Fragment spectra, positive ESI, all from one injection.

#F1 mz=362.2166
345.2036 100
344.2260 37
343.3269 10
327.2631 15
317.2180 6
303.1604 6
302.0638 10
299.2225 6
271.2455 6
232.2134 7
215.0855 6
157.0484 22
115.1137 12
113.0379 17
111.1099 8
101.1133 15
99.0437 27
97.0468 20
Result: The ion is C17H32NO7+. This scan alone may not settle the call. Much of the strong signal is not assigned to this ion. RT = 11.9 min

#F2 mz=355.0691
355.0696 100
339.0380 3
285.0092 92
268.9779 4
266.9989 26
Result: Reads as siloxane background ion. RT = 12.0 min

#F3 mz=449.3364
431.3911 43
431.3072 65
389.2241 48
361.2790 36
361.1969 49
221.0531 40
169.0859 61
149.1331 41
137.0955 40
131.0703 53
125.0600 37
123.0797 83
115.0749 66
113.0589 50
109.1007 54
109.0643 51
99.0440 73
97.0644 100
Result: Tentative composition C26H45N2O4+. This scan alone may not settle the call. RT = 12.0 min.
Fragment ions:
97.0644: C6H9O+
99.0440: C5H7O2+
109.0643: C7H9O+
109.1007: C8H13+
113.0589: C6H9O2+
115.0749: C6H11O2+
123.0797: C8H11O+
125.0600: C7H9O2+
131.0703: C6H11O3+
137.0955: C9H13O+
149.1331: C11H17+
169.0859: C9H13O3+

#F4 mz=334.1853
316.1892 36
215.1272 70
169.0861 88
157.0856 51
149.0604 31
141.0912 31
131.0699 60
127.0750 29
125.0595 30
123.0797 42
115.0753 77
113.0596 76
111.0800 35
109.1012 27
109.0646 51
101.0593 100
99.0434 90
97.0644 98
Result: C15H28NO7+; most likely C15H24O7 as [M+NH4]+. No structure assigned. This scan alone may not settle the call. RT = 12.1 min.
Fragment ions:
97.0644: C6H9O+
99.0434: C5H7O2+
101.0593: C5H9O2+
109.0646: C7H9O+
109.1012: C8H13+
111.0800: C7H11O+
113.0596: C6H9O2+
115.0753: C6H11O2+
123.0797: C8H11O+
125.0595: C7H9O2+
127.0750: C7H11O2+
131.0699: C6H11O3+
141.0912: C8H13O2+ (C7H15NO5 lost)
149.0604: C9H9O2+ (C6H19NO5 lost)
157.0856: C8H13O3+ (C7H15NO4 lost)
169.0861: C9H13O3+ (C6H15NO4 lost)
215.1272: C11H19O4+ (C4H9NO3 lost)

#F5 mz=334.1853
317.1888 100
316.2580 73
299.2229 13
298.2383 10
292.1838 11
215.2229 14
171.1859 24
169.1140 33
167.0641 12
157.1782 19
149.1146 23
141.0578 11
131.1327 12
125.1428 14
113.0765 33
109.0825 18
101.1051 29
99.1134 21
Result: The ion is C15H28NO7+. This scan alone may not settle the call. Much of the strong signal is not assigned to this ion. RT = 12.1 min

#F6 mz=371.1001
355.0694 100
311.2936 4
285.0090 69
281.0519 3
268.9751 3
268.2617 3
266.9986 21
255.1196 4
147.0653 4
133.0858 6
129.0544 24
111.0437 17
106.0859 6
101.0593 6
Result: Low-mass fragments fit 133.0858 C6H13O3+, 129.0544 C6H9O3+, 111.0437 C6H7O2+, 106.0859 C4H12NO2+, 101.0593 C5H9O2+. RT = 12.1 min

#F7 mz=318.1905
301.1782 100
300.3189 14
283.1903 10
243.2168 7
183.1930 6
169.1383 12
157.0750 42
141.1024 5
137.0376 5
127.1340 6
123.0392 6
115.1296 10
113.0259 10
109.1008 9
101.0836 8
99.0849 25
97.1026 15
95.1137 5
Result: Tentative composition C15H28NO6+. This scan alone may not settle the call. Much of the strong signal is not assigned to this ion. RT = 12.1 min

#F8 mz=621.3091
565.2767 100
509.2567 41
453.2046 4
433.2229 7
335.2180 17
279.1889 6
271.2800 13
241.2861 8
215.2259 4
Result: The ion is C33H51O7P2+. This scan alone may not settle the call. Much of the strong signal is not assigned to this ion. RT = 12.2 min

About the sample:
Species: Homo sapiens
MS platform: LTQ Velos ETD
Clinical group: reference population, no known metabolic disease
Method: LC-MS/MS lipidomics positive mode
Material: blood plasma
Project: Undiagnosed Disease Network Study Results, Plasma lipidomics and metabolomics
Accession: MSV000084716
